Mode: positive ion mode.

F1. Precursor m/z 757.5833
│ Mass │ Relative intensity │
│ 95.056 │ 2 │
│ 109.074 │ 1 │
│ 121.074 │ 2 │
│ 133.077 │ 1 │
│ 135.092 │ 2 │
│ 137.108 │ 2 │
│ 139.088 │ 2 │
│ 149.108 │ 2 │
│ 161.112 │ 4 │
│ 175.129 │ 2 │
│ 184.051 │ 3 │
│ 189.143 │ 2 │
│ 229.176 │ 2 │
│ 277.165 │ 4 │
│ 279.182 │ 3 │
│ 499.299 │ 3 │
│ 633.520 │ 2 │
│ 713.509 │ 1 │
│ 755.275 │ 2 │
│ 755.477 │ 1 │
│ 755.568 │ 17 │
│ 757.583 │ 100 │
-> By mass alone: 137.108 C8H13N2+, 135.092 C8H11N2+. Formula: undetermined. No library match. RT 215 s.

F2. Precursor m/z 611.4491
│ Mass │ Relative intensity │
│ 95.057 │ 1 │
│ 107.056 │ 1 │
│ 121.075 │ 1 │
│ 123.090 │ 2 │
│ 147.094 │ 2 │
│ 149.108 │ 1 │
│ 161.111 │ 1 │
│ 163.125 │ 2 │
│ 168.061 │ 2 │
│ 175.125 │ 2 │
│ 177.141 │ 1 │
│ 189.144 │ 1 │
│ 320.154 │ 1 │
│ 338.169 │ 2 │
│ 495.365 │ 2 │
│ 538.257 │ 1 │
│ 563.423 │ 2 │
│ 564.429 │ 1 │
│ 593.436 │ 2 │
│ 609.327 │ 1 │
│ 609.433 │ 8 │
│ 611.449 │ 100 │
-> Losses from the precursor: H2O to 593.436. Formula: undetermined. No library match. RT 217 s.

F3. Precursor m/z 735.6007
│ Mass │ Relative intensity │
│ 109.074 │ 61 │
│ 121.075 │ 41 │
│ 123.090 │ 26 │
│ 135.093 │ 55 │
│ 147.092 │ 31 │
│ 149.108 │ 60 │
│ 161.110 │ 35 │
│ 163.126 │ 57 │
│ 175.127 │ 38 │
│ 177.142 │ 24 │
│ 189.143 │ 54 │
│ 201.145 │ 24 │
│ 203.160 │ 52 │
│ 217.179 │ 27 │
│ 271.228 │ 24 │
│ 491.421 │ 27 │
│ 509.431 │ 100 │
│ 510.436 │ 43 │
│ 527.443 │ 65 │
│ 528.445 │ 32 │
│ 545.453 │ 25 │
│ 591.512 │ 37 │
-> Formula: undetermined. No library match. RT 215 s.

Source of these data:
Organism or sample type: Gymnopilus ventricosus
Acquired on: impact HD
Setting: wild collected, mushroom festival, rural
Material: mushroom fruiting body tissue
Extract: methanol
Data set: Mount Pisgah Mushrooms 2019 Samples
